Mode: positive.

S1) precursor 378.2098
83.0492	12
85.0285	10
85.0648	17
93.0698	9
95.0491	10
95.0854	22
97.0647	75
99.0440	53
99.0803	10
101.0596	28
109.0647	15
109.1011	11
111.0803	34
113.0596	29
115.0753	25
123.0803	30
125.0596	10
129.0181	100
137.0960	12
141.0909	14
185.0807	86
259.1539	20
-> Fragments with one fitting formula: 115.0753 C6H11O2+, 113.0596 C6H9O2+, 111.0803 C7H11O+, 109.1011 C8H13+, 109.0647 C7H9O+, 101.0596 C5H9O2+, 99.0803 C6H11O+, 99.0440 C5H7O2+, 97.0647 C6H9O+, 95.0854 C7H11+, 95.0491 C6H7O+, 93.0698 C7H9+, 85.0648 C5H9O+, 85.0285 C4H5O2+, 83.0492 C5H7O+. No formula scored well. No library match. RT = 5.8 min

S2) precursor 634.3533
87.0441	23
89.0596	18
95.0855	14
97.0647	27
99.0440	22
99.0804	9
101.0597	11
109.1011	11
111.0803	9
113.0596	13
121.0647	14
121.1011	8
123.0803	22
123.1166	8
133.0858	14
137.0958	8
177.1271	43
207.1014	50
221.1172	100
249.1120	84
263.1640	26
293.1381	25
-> Fragments with one fitting formula: 133.0858 C6H13O3+, 121.0647 C8H9O+, 113.0596 C6H9O2+, 111.0803 C7H11O+, 109.1011 C8H13+, 101.0597 C5H9O2+, 99.0804 C6H11O+, 99.0440 C5H7O2+, 97.0647 C6H9O+, 95.0855 C7H11+, 89.0596 C4H9O2+, 87.0441 C4H7O2+. No formula scored well. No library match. RT = 5.9 min

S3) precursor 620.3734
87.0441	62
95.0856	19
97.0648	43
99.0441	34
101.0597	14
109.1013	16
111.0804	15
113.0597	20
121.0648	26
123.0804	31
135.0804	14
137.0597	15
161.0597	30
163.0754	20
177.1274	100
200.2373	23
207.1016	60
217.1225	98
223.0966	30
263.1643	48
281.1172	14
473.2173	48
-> Tentative formulas, best first: C41H50NO4+ (score 0.59, explains 94%). Assuming C41H50NO4+: peaks explained: 281.1172 C18H17O3+, 263.1643 C16H23O3+, 223.0966 C12H15O4+, 217.1225 C14H17O2+, 207.1016 C12H15O3+, 200.2373 C13H30N+, 177.1274 C12H17O+, 163.0754 C10H11O2+, 161.0597 C10H9O2+, 137.0597 C8H9O2+, 135.0804 C9H11O+, 121.0648 C8H9O+, 113.0597 C6H9O2+, 111.0804 C7H11O+, 109.1013 C8H13+, 101.0597 C5H9O2+, 99.0441 C5H7O2+, 97.0648 C6H9O+, 95.0856 C7H11+, 87.0441 C4H7O2+. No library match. RT = 5.9 min

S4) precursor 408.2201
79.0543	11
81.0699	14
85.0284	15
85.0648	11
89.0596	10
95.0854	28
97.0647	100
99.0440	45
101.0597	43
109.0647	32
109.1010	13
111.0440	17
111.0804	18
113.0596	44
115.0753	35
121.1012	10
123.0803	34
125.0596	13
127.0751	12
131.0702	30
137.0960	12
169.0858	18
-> Tentative formulas, best first: C22H34NO4S+ (score 0.88, explains 100%). Top candidate: [M+H]+ of C22H33NO4S. Assuming C22H34NO4S+: fragments: 115.0753 C6H11O2+, 113.0596 C6H9O2+, 111.0804 C7H11O+, 111.0440 C6H7O2+, 109.1010 C8H13+, 109.0647 C7H9O+, 101.0597 C5H9O2+, 99.0440 C5H7O2+, 97.0647 C6H9O+, 95.0854 C7H11+, 85.0648 C5H9O+, 85.0284 C4H5O2+, 81.0699 C6H9+, 79.0543 C6H7+. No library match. RT = 5.9 min

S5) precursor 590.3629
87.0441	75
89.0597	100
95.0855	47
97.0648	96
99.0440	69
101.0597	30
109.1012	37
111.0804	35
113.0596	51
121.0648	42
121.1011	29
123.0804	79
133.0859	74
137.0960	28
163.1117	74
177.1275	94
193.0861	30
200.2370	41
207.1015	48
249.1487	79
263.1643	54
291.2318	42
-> Fragments with one fitting formula: 163.1117 C11H15O+, 133.0859 C6H13O3+, 121.0648 C8H9O+, 113.0596 C6H9O2+, 111.0804 C7H11O+, 109.1012 C8H13+, 101.0597 C5H9O2+, 99.0440 C5H7O2+, 97.0648 C6H9O+, 95.0855 C7H11+, 89.0597 C4H9O2+, 87.0441 C4H7O2+. No formula scored well. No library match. RT = 5.9 min

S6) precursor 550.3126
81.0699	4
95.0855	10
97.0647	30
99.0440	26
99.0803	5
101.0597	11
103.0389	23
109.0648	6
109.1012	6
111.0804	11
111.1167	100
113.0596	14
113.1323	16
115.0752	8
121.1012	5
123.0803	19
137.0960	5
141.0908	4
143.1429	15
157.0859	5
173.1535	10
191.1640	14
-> Fragments with one fitting formula: 173.1535 C10H21O2+, 157.0859 C8H13O3+, 143.1429 C9H19O+, 115.0752 C6H11O2+, 113.1323 C8H17+, 113.0596 C6H9O2+, 111.1167 C8H15+, 111.0804 C7H11O+, 109.1012 C8H13+, 109.0648 C7H9O+, 103.0389 C4H7O3+, 101.0597 C5H9O2+, 99.0803 C6H11O+, 99.0440 C5H7O2+, 97.0647 C6H9O+, 95.0855 C7H11+. Tentative formulas, best first: C28H44N3O8+ (score 0.40, explains 100%); C26H49NO9P+ (score 0.11, explains 100%). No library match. RT = 5.8 min

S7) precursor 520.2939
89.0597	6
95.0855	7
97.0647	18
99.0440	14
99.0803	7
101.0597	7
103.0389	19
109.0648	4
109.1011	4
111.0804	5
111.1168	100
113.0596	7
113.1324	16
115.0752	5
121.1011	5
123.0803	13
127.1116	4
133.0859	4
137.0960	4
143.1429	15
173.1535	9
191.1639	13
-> Tentative composition C25H46NO8S+. Estimated probability 0.58. RT = 5.8 min.
Peak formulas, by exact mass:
- 191.1639: C10H23O3+
- 173.1535: C10H21O2+
- 143.1429: C9H19O+
- 127.1116: C8H15O+
- 115.0752: C6H11O2+
- 113.1324: C8H17+
- 113.0596: C6H9O2+
- 111.1168: C8H15+
- 111.0804: C7H11O+
- 109.1011: C8H13+
- 109.0648: C7H9O+
- 103.0389: C4H7O3+
- 101.0597: C5H9O2+
- 99.0803: C6H11O+
- 99.0440: C5H7O2+
- 97.0647: C6H9O+
- 95.0855: C7H11+
- 89.0597: C4H9O2+

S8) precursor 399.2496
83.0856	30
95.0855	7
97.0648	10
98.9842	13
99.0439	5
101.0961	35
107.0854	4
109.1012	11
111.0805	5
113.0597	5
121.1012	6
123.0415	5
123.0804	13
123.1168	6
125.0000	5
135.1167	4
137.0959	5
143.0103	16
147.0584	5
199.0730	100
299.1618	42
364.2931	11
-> [M+H]+ of C18H39O7P, probably Tri(butoxyethyl)phosphate, CCCCOCCOP(=O)(OCCOCCCC)OCCOCCCC. Class: Organic phosphoric acids and derivatives. Estimated probability 0.90. RT = 5.9 min.
Peak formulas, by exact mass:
- 299.1618: C12H28O6P+ (piece *OP(=O)(OCCOCCCC)OCCOCCCC)
- 199.0730: C6H16O5P+
- 143.0103: C2H8O5P+
- 125.0000: C2H6O4P+
- 113.0597: C6H9O2+
- 111.0805: C7H11O+
- 109.1012: C8H13+
- 107.0854: C8H11+
- 101.0961: C6H13O+ (piece *CCOCCCC)
- 99.0439: C5H7O2+
- 98.9842: H4O4P+
- 97.0648: C6H9O+
- 95.0855: C7H11+
- 83.0856: C6H11+
Candidates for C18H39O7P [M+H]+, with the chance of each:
- Tri(butoxyethyl)phosphate, CCCCOCCOP(=O)(OCCOCCCC)OCCOCCCC: 0.90
- not listed: 0.10

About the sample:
MS platform: Q Exactive
Study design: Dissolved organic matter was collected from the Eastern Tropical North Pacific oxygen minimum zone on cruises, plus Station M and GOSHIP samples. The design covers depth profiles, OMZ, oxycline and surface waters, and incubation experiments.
Run type: blank
Method: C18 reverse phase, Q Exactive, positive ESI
Dataset: Lab ETNP 2017 and 2018
